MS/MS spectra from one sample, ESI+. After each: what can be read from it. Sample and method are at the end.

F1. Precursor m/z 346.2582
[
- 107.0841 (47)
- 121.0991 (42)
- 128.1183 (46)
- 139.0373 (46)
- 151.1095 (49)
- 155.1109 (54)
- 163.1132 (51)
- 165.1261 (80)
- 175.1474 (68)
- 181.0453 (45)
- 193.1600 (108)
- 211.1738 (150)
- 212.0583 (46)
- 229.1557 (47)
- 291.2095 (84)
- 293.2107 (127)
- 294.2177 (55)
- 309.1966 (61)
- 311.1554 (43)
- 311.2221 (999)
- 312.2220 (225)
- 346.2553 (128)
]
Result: Ion formula C18H36NO5+; adduct and structure open. A better scan would help confirm this. Confidence 0.95. tR 3.8 min.
Annotated peaks: 107.0841 C8H11+ | 165.1261 C11H17O+ (loss of C7H19NO4) | 175.1474 C13H19+ (loss of C5H17NO5) | 293.2107 C18H29O3+ (loss of 2 H2O + NH3) | 311.2221 C18H31O4+ (loss of H2O + NH3) | 346.2553 precursor

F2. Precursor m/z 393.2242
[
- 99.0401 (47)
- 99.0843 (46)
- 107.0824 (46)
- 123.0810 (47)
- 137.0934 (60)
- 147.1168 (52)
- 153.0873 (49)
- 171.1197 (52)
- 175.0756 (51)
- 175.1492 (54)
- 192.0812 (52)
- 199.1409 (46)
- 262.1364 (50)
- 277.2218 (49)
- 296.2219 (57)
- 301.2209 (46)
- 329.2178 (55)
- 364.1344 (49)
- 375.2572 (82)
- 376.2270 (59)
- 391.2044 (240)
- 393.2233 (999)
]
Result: Tentative composition C20H34NaO6+. tR 3.8 min.

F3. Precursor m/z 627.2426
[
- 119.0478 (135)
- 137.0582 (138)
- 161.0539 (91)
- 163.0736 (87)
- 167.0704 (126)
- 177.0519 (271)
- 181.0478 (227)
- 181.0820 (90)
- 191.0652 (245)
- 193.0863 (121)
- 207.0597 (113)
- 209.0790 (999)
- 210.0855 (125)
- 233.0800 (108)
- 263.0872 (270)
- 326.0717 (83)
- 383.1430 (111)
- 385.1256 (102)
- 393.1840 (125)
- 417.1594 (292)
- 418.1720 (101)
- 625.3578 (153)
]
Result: Tentative composition C33H39O12+. A better scan would help confirm this. Confidence 0.80. tR 3.8 min.
Annotated peaks: 119.0478 C8H7O+ | 137.0582 C8H9O2+ | 167.0704 C9H11O3+ | 181.0478 C9H9O4+ | 193.0863 C11H13O3+ | 209.0790 C11H13O4+ | 233.0800 C13H13O4+ | 263.0872 C21H11+ | 385.1256 C21H21O7+

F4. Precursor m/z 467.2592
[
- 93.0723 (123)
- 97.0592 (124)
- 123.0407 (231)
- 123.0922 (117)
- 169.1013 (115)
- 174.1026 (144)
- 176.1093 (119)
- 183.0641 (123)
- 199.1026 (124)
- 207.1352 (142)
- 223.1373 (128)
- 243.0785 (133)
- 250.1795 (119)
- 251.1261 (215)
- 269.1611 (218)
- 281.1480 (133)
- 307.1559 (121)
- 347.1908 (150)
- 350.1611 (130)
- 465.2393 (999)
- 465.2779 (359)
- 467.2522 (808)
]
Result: Low-mass fragments fit 169.1013 C13H13+, 123.0922 C7H11N2+. Formula: undetermined. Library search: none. tR 3.8 min.

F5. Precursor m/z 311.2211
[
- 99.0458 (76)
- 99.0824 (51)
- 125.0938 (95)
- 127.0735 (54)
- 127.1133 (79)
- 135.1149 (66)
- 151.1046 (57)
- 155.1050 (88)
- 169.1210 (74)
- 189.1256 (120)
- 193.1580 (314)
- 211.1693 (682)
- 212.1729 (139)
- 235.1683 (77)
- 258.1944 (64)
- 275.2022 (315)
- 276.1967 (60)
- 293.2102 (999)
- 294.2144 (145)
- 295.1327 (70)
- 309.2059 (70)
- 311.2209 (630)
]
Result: C18H31O4+; most likely C18H30O4 as [M+H]+. No structure assigned. Confidence 0.80. tR 3.8 min.
Annotated peaks: 169.1210 C10H17O2+ (loss of C8H14O2) | 193.1580 C13H21O+ (loss of C5H10O3) | 211.1693 C13H23O2+ (loss of C5H8O2) | 235.1683 C15H23O2+ (loss of C3H8O2) | 275.2022 C18H27O2+ (loss of 2 H2O) | 293.2102 C18H29O3+ (loss of H2O) | 311.2209 precursor

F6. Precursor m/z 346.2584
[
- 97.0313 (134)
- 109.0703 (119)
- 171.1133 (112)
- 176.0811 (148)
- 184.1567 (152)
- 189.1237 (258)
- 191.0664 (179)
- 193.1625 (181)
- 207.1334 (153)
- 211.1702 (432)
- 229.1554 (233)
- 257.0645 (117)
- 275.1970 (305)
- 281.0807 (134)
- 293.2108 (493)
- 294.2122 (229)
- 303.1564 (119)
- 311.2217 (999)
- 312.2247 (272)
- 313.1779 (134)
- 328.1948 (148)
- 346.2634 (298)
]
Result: Tentative composition C18H36NO5+. Some main peaks are unassigned, so the spectrum may be mixed. tR 3.8 min.

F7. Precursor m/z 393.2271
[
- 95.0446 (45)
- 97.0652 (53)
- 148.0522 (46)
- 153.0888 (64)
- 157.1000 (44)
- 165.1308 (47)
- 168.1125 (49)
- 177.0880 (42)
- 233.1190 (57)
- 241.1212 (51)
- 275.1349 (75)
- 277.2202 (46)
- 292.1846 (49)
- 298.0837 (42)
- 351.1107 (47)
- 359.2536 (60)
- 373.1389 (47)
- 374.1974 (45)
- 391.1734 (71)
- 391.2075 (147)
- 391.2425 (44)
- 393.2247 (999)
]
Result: Tentative composition C20H34NaO6+. A better scan would help confirm this. tR 3.8 min.

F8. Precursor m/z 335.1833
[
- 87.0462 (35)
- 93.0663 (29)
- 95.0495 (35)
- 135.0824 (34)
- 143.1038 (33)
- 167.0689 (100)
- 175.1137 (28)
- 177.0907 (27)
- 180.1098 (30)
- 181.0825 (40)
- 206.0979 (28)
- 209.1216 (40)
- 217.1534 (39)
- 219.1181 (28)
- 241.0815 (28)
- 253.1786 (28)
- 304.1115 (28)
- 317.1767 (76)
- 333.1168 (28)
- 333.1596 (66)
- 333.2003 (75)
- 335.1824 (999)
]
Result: Tentative composition C17H28NaO5+. A better scan would help confirm this. tR 3.9 min.

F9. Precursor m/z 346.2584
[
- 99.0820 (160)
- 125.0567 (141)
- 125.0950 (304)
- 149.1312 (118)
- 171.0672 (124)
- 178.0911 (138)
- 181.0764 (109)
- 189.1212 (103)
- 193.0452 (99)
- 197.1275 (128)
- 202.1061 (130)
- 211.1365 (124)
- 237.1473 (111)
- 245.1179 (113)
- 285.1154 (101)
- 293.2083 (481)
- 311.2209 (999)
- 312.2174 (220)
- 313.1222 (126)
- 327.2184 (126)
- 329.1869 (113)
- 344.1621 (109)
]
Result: Tentative composition C18H36NO5+. Confidence 0.65. tR 3.9 min.
Annotated peaks: 125.0950 C8H13O+ | 149.1312 C11H17+ (loss of C7H19NO5) | 202.1061 C9H16NO4+ (loss of C9H20O) | 293.2083 C18H29O3+ (loss of 2 H2O + NH3) | 311.2209 C18H31O4+ (loss of H2O + NH3) | 312.2174 C17H30NO4+ (loss of CH6O)

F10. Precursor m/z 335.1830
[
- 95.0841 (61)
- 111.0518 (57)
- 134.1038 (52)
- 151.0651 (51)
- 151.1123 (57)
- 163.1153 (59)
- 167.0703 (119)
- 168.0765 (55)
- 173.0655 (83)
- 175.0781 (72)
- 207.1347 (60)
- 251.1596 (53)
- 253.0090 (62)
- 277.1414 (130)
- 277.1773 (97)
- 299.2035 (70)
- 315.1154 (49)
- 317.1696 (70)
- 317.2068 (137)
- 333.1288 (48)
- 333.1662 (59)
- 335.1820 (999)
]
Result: Tentative composition C17H28NaO5+. A better scan would help confirm this. tR 3.9 min.

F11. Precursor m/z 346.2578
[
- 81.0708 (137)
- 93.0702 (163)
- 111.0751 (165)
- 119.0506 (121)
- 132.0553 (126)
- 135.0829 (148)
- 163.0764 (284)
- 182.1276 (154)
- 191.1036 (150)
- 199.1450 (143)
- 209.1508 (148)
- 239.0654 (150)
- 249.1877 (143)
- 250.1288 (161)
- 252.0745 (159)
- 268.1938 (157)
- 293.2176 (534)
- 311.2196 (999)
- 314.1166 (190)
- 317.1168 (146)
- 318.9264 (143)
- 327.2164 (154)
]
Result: Tentative composition C18H36NO5+. A better scan would help confirm this. Some main peaks are unassigned, so the spectrum may be mixed. tR 3.9 min.

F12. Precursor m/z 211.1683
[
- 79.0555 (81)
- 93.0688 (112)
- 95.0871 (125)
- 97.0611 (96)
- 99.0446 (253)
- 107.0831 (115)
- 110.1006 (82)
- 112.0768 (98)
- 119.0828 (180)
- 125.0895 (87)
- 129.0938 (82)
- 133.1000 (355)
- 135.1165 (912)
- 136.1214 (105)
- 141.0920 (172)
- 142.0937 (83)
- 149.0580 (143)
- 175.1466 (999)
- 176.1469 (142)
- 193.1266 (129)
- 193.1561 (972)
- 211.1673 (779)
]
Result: C13H23O2+; most likely C13H22O2 as [M+H]+. No structure assigned. A better scan would help confirm this. Confidence 0.85. tR 3.9 min.
Annotated peaks: 93.0688 C7H9+ (loss of C6H14O2) | 99.0446 C5H7O2+ (loss of C8H16) | 133.1000 C10H13+ (loss of C3H10O2) | 135.1165 C10H15+ (loss of C3H8O2) | 141.0920 C8H13O2+ (loss of C5H10) | 175.1466 C13H19+ (loss of 2 H2O) | 211.1673 precursor

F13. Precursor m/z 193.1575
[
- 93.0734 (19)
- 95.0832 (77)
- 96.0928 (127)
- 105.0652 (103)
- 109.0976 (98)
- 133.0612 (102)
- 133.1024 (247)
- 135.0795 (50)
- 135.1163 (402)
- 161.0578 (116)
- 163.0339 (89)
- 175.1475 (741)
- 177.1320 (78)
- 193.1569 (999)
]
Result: C13H21O+; most likely C13H20O as [M+H]+. No structure assigned. A better scan would help confirm this. Confidence 0.73. tR 3.9 min.
Annotated peaks: 135.0795 C9H11O+ (loss of C4H10) | 135.1163 C10H15+ (loss of C3H6O) | 175.1475 C13H19+ (loss of H2O) | 193.1569 precursor
Possible structures for C13H20O [M+H]+ (probability): Ionone, CC(=O)C=CC1C(C)=CCCC1(C)C (0.09) | 1-(3-methyl-6-prop-1-en-2-ylcyclohex-2-en-1-yl)propan-2-one, C=C(C)C1CCC(C)=CC1CC(C)=O (0.05) | pseudoionone, CC(=O)C=CC=C(C)CCC=C(C)C (0.03) | none of these (0.83)

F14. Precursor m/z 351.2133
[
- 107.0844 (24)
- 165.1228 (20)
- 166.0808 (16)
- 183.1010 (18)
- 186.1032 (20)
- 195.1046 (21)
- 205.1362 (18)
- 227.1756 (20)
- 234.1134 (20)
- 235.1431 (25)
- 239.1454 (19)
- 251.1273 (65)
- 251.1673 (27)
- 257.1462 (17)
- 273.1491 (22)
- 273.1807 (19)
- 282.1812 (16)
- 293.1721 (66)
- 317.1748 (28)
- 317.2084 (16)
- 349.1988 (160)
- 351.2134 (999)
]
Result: Tentative composition C20H31O5+. A better scan would help confirm this. tR 3.9 min.

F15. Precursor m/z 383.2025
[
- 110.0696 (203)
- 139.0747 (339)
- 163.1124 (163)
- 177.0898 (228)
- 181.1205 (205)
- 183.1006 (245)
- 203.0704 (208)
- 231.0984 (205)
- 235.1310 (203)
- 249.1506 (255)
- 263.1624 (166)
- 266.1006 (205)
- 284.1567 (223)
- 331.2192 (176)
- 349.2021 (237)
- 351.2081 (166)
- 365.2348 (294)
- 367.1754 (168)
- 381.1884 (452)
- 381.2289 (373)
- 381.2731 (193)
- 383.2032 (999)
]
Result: Tentative composition C18H32NaO7+. tR 3.9 min.

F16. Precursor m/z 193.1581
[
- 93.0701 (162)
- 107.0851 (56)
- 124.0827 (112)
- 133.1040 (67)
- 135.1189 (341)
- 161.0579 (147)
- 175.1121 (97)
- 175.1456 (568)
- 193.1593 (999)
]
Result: Ion formula C13H21O+; adduct and structure open. A better scan would help confirm this. tR 3.9 min.

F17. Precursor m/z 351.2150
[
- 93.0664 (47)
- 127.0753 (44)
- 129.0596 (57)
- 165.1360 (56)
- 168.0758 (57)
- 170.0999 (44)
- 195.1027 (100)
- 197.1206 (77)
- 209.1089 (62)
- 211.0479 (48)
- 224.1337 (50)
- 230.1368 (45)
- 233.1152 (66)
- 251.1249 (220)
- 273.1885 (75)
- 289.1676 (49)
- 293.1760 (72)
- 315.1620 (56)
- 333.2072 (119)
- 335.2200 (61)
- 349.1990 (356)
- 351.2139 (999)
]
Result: C20H31O5+; most likely C20H30O5 as [M+H]+. No structure assigned. tR 3.9 min.

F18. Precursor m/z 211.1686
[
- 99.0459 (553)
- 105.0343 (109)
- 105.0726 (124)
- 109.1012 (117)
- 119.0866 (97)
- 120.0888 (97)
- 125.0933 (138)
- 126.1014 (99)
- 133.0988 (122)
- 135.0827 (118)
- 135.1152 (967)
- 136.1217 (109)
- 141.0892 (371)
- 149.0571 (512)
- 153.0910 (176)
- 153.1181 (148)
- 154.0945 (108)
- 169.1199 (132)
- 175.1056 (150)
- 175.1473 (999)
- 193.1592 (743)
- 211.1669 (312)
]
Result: C13H23O2+; most likely C13H22O2 as [M+H]+. No structure assigned. Some main peaks are unassigned, so the spectrum may be mixed. tR 4.0 min.

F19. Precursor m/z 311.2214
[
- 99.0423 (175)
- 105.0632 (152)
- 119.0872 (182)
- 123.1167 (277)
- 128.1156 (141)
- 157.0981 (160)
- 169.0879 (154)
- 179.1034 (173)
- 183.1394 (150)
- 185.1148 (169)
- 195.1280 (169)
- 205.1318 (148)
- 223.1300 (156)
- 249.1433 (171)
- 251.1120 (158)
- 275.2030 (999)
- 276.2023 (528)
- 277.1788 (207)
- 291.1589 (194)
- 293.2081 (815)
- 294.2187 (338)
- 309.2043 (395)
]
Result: Ion formula C18H31O4+; adduct and structure open. A better scan would help confirm this. Some main peaks are unassigned, so the spectrum may be mixed. tR 4.0 min.

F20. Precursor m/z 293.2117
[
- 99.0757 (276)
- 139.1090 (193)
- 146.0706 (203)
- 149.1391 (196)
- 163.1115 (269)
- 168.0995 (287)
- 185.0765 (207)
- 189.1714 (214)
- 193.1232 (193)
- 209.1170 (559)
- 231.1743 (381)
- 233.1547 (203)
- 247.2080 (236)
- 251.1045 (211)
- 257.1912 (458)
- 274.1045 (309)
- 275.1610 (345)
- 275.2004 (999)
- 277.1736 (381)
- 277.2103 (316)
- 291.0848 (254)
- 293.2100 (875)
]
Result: Tentative composition C18H29O3+. tR 4.0 min.

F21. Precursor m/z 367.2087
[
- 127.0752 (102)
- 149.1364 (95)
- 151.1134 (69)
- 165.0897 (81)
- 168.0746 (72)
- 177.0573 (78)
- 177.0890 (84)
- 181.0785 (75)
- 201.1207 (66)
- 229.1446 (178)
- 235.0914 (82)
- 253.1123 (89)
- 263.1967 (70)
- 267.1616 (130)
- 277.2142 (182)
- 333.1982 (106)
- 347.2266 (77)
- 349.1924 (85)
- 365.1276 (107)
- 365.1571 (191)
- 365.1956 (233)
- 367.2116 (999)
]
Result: Tentative composition C20H31O6+. A better scan would help confirm this. tR 4.0 min.

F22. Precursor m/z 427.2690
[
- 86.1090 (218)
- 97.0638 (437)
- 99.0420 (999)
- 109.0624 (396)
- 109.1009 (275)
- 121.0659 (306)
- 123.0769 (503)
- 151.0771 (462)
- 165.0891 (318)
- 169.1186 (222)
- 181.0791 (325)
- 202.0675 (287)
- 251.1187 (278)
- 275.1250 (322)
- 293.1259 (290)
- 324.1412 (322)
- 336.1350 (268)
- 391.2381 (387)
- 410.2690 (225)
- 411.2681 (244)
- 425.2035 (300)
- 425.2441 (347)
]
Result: Low-mass fragments fit 121.0659 C8H9O+, 109.1009 C8H13+. Formula: undetermined. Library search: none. tR 4.0 min.

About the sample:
Instrument: maXis
This injection: run type: blank
Title: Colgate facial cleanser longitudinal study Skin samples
Keywords: Facial cleanser, skin, temporal
